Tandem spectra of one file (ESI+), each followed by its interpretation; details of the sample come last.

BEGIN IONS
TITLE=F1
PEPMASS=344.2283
55.0542 6 C4H7+
56.9648 6
60.0808 11
67.0541 15 C5H7+
69.0698 5 C5H9+
81.0700 34 C6H9+
84.9597 12
85.0286 100 C4H5O2+
87.0440 6 C4H7O2+
89.0599 76 C4H9O2+
95.0854 10 C7H11+
105.0697 7 C8H9+
123.1167 8 C9H15+
133.0853 6 C6H13O3+
150.1006 5
244.2896 5
297.1277 5
307.6758 4
END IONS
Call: Tentatively heptaethylene glycol, OCCOCCOCCOCCOCCOCCOCCO (C14H30O8, [M+NH4]+). Class: Organooxygen compounds. (p = 0.61). CE 50.
Possible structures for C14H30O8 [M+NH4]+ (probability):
- 61% heptaethylene glycol, OCCOCCOCCOCCOCCOCCOCCO
- 39% other

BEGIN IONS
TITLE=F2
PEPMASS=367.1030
191.0705 100 C11H11O3+
191.1064 2
307.0647 2
321.1228 1
339.0186 1
349.0888 2
357.0289 1
367.1027 15 C17H19O9+ (precursor)
END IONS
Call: Ion formula probably C17H19O9+. A better scan would help confirm this. (p = 0.87). CE 15.

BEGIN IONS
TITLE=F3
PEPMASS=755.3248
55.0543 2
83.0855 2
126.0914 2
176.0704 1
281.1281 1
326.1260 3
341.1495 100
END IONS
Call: Candidate ion formulas, none certain: C35H51N2O16+, score 0.11. CE 50.

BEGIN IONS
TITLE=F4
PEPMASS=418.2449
55.0543 1
67.0542 4
85.0284 6 C4H5O2+
93.0699 2
95.0856 11 C7H11+
108.0808 12 C7H10N+
114.0663 34 C4H8N3O+
120.0808 3
121.0886 1
124.0758 13 C7H10NO+
138.0914 20 C8H12NO+
162.0915 2
166.0863 21 C9H12NO2+
167.0940 3
168.1019 3
180.1019 100 C10H14NO2+
245.1649 18 C15H21N2O+
END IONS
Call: Ion formula probably C21H32N5O4+. (p = 0.86). CE 50.

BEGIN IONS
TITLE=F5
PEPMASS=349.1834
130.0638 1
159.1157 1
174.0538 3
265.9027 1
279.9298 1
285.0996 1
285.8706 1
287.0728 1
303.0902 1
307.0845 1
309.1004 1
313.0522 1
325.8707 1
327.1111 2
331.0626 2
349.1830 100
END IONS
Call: Ion formula C14H30NaO8+; adduct and structure open. This ion alone may not settle the call. CE 20.

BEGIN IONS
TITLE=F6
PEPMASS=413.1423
219.1381 2 C14H19O2+
219.1744 1
237.0758 15 C12H13O5+
237.1099 59 C11H18NaO4+
237.1479 5
333.1308 5 C16H22NaO6+ (loss of CH4O4)
353.0915 1
395.1336 1
395.1700 1
413.1419 100 C17H26NaO10+ (precursor)
END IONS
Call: Ion C17H26NaO10+, likely [M+Na]+ of C17H26O10; structure open. (p = 0.73). CE 10.

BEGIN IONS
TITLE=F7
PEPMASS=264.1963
58.0654 100 C3H8N+
84.9599 1
241.0750 2
264.1959 14 C16H26NO2+ (precursor)
END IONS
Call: Tentatively Tramadol, COc1cccc(C2(O)CCCCC2CN(C)C)c1 or a related isomer (C16H25NO2, [M+H]+). (p = 0.61). CE 20.
Possible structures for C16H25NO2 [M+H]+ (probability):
- 33% Tramadol, COc1cccc(C2(O)CCCCC2CN(C)C)c1
- 12% Desvenlafaxine, CN(C)CC(c1ccc(O)cc1)C1(O)CCCCC1
- 4% CC1CCCC(CN(C)C)C1(O)c1cccc(O)c1
- 51% other

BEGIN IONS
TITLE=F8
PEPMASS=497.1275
303.1961 9
321.0743 1
321.0951 45 C14H18NaO7+
321.2061 3
437.1121 1
474.1891 3
479.1245 2
497.1275 100 C20H26NaO13+ (precursor)
END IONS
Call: Ion formula probably C20H26NaO13+. A better scan would help confirm this. (p = 0.79). CE 10.

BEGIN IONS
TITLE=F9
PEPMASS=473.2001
178.2265 2
297.1014 1
297.1676 41 C14H26NaO5+
311.1165 1
367.1068 5
413.1486 1
427.1276 3
473.1998 100 C20H34NaO11+ (precursor)
END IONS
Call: Ion formula C20H34NaO11+; adduct and structure open. A better scan would help confirm this. (p = 0.92). CE 15.

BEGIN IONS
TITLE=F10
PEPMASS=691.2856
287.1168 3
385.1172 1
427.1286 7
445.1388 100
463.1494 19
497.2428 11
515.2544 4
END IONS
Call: Candidate ion formulas, none certain: C23H46F3N4O16+, score 0.74; C33H49NaO12P+, score 0.22. Under C23H46F3N4O16+: assigned ions: 463.1494 C11H26F3N4O12+, 445.1388 C11H24F3N4O11+, 427.1286 C11H22F3N4O10+. CE 20.

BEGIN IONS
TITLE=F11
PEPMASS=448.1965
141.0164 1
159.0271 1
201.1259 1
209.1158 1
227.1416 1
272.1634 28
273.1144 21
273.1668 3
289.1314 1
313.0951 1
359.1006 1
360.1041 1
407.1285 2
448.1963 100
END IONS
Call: Ion formula probably C23H30NO8+. A better scan would help confirm this. CE 20.

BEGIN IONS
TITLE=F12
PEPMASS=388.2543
89.0596 2
133.0858 4 C6H13O3+
177.1118 4
184.9315 2
192.0928 2
195.1017 2
195.1380 3
333.0302 2
345.0612 4
347.0800 2
348.0180 2
354.2148 2
365.0681 2
365.0906 2
371.1702 2
371.2276 100 C16H35O9+ (loss of NH3)
374.0673 2
388.2507 30 C16H38NO9+ (precursor)
END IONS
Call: Likely Octaethylene glycol, OCCOCCOCCOCCOCCOCCOCCOCCO (C16H34O9, [M+NH4]+). Class: Organooxygen compounds. (p = 0.86). CE 10.
Possible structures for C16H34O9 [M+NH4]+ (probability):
- 86% Octaethylene glycol, OCCOCCOCCOCCOCCOCCOCCOCCO
- 14% other

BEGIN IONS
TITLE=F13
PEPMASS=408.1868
197.1174 40 C11H17O3+
215.1279 100 C11H19O4+
229.7743 3
232.0964 3
232.1549 5 C11H22NO4+
233.1157 5
233.1500 3
301.2251 3
353.9628 3
364.9732 3
367.0692 10
368.0677 5
372.2743 3
380.0663 4
386.0777 7
399.2408 7
399.7415 3
408.1877 8 C17H30NO10+ (precursor)
END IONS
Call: Ion C17H30NO10+, likely [M+NH4]+ of C17H26O10; structure open. A better scan would help confirm this. (p = 0.83). CE 10.

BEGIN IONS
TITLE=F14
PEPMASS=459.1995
57.0403 2
65.9500 1
89.0598 3 C4H9O2+
102.9843 1
117.9123 1
133.0860 3 C6H13O3+
134.0829 2
138.9674 1
166.0866 23 C9H12NO2+
275.1875 2
334.1151 12
384.7060 2
396.9358 2
418.0853 2
459.1993 100 C20H31N2O10+ (precursor)
END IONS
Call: Ion formula probably C20H31N2O10+. A better scan would help confirm this. (p = 0.70). CE 10.

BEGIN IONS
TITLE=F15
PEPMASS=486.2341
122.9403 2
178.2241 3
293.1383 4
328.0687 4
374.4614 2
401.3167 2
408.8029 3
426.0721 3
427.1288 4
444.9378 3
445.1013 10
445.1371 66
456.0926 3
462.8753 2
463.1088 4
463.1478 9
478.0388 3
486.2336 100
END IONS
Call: Ion formula probably C23H36NO10+. A better scan would help confirm this. CE 10.

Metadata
Source given for the study: Homo sapiens
Data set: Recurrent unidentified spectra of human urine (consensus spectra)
